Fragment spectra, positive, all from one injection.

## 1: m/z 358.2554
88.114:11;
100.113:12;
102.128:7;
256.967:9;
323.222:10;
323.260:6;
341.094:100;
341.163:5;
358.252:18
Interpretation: Small ions: 102.128 C6H16N+, 100.113 C6H14N+. Retention 30 s.

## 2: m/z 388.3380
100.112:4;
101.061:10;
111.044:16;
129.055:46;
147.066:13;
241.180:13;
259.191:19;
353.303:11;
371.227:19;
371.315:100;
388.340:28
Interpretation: Best ion formula, uncertain: C22H46NO4+. Retention 176 s.
Fragment ions: 101.061 C5H9O2+; 111.044 C6H7O2+; 129.055 C6H9O3+; 147.066 C6H11O4+; 259.191 C14H27O4+; 353.303 C22H41O3+ (H2O + NH3 lost); 371.315 C22H43O4+ (NH3 lost); 388.340 precursor
Ranked candidates for C22H42O4 [M+NH4]+: Di(2-ethylhexyl) adipate, CCCCC(CC)COC(=O)CCCCC(=O)OCC(CC)CCCC: 10%; Dioctyl adipate, CCCCCCCCOC(=O)CCCCC(=O)OCCCCCCCC: 8%; not listed: 82%

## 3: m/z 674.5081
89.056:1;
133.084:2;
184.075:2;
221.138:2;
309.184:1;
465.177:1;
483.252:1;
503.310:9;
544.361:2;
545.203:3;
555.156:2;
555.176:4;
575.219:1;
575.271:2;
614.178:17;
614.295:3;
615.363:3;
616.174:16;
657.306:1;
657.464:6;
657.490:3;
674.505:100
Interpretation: Best ion formula, uncertain: C33H72NO12+. Retention 77 s.

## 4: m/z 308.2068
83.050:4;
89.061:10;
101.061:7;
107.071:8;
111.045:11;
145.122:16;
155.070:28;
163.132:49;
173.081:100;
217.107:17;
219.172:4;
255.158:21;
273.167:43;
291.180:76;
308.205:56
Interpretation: Mass differences fit NH3 to 291.180. Tentative formulas, best first: C14H30NO6+ 0.73. Top candidate: [M+NH4]+ of C14H26O6. Under C14H30NO6+: peaks explained: 291.180 C14H27O6+, 255.158 C14H23O4+, 163.132 C8H19O3+, 155.070 C8H11O3+, 145.122 C8H17O2+, 111.045 C6H7O2+, 107.071 C4H11O3+, 83.050 C5H7O+. Retention 27 s.

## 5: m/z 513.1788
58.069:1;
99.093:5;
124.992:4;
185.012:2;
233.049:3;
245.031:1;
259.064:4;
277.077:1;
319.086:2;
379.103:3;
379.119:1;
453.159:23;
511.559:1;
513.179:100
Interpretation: Mass differences fit C2H4O2 to 453.159. Small ions: 99.093 C5H11N2+. Retention 35 s.

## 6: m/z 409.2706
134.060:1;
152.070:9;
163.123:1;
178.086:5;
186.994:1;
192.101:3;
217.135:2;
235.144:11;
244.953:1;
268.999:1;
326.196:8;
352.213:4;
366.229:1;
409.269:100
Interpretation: Small ions: 163.123 C10H15N2+. Tentative formulas, best first: C22H37N2O5+ 0.23. Retention 22 s.

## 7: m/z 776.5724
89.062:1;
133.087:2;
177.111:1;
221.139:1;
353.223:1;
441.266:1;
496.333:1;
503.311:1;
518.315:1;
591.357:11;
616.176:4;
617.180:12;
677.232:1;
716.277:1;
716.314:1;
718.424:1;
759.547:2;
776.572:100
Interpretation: Best ion formula, uncertain: C38H82NO14+. The call may need more than this one scan. Retention 90 s.

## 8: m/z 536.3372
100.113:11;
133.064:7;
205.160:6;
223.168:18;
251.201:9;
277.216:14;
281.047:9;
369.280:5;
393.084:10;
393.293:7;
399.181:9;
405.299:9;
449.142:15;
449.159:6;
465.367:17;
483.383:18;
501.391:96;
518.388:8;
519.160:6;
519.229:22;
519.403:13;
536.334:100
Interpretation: Small ions: 100.113 C6H14N+. Retention 58 s.

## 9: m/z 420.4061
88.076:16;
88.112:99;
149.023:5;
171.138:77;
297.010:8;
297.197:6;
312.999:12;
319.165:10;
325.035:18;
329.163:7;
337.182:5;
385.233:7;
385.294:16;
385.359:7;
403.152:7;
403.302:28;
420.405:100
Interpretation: Small ions: 88.112 C5H14N+, 88.076 C4H10NO+. Retention 133 s.

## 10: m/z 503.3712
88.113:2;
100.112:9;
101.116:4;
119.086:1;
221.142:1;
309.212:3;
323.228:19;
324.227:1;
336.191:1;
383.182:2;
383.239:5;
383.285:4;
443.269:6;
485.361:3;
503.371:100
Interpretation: Ion formula C29H52NaO5+; adduct and structure open. This ion alone may not settle the call. Retention 204 s.

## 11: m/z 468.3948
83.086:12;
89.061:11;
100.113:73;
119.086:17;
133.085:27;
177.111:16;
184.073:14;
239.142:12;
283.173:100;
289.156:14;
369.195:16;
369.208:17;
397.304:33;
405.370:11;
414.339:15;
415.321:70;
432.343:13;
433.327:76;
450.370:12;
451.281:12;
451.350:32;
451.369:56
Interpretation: Mass differences fit NH3 to 451.369. Small ions: 119.086 C9H11+, 100.113 C6H14N+, 83.086 C6H11+. Retention 75 s.

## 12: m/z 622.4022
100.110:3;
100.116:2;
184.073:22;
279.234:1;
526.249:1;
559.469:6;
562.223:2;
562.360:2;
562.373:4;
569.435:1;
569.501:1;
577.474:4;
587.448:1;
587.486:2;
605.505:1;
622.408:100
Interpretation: A weak lead: PC 23:1;O, C31H60NO9P, [M+H]+. A better scan would help confirm this. Retention 171 s.
Fragment ions: 184.073 C5H15NO4P+; 279.234 C18H31O2+; 622.408 precursor

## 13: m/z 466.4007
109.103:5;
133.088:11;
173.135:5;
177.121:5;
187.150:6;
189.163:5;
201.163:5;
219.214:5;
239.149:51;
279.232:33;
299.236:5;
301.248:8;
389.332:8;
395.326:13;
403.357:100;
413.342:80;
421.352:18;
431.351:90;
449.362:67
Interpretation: Tentative formulas, best first: C27H52N3O3+ 0.09. Retention 124 s.

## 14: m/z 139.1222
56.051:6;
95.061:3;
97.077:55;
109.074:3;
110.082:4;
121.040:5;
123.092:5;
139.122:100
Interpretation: Likely formula C8H14N2 ([M+H]+, ion C8H15N2+). Retention 6 s.
Fragment ions: 95.061 C5H7N2+ (C3H8 lost); 97.077 C5H9N2+ (C3H6 lost); 123.092 C7H11N2+ (CH4 lost); 139.122 precursor

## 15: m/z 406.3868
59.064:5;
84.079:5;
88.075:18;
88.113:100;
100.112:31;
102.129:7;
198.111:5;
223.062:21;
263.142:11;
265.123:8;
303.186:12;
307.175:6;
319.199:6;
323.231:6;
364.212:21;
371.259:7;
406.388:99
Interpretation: Small ions: 102.129 C6H16N+, 100.112 C6H14N+, 88.113 C5H14N+, 88.075 C4H10NO+. Retention 112 s.

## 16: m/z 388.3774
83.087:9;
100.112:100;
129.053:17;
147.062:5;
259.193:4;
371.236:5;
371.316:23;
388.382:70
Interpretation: Small ions: 100.112 C6H14N+, 83.087 C6H11+. Tentative formulas, best first: C23H50NO3+ 0.17. Retention 135 s.

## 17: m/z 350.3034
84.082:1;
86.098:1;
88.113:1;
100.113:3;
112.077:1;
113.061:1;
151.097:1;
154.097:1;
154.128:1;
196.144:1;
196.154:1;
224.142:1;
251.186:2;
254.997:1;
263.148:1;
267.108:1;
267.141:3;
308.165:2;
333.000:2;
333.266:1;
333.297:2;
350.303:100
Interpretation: Ion formula C20H41NNaO2+; adduct and structure open. This ion alone may not settle the call. Retention 194 s.

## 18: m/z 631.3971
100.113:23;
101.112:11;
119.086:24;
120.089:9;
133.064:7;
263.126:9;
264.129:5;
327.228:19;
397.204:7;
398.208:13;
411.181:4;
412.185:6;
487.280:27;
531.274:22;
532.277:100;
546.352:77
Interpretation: Small ions: 119.086 C9H11+, 100.113 C6H14N+. Retention 143 s.

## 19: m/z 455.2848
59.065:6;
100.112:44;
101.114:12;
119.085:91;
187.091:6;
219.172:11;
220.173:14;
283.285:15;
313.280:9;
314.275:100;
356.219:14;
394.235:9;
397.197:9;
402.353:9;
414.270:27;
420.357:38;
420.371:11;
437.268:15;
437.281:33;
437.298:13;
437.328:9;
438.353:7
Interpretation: Small ions: 119.085 C9H11+, 100.112 C6H14N+. Retention 104 s.

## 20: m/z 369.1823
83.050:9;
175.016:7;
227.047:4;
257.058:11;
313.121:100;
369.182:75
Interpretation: Best ion formula, uncertain: C21H25N2O4+. A better scan would help confirm this. Retention 45 s.

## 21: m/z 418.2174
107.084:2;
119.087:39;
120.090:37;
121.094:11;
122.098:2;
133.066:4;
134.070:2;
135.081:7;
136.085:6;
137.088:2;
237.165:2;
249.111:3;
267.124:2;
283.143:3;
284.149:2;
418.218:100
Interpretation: Small ions: 135.081 C9H11O+, 119.087 C9H11+. Retention 46 s.

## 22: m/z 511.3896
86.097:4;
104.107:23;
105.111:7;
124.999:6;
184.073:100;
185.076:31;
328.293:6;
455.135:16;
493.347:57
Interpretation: Likely formula C25H52NO6P ([M+NH4]+, ion C25H56N2O6P+). Likely class: Glycerophospholipids. Retention 119 s.
Fragment ions: 86.097 C5H12N+; 104.107 C5H14NO+; 184.073 C5H15NO4P+

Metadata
Sample origin: Homo sapiens
Material: plasma
Method: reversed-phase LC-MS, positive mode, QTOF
Treatment: peak exercise
Clinical group: healthy control
Study: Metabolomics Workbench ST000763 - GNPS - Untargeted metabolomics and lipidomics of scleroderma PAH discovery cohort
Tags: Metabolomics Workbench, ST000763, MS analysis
